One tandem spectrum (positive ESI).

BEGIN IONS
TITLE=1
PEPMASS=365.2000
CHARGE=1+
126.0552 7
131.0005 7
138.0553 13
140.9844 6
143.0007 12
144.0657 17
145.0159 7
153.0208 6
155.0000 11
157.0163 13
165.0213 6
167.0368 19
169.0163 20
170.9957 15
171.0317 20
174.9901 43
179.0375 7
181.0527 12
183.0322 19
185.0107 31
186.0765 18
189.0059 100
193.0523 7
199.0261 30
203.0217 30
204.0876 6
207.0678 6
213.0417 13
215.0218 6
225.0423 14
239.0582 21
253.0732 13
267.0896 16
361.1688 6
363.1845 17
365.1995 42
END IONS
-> Reads as metal adduct ion. This scan alone may not settle the call. tR 8.5 min.

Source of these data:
Organism: Mus musculus
Acquired on: Q Exactive
Extract: methanol-water (1:1)
Method: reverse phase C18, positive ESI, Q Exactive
Material: ileum
Title: ABX 3D Mouse Plates 1-16
MassIVE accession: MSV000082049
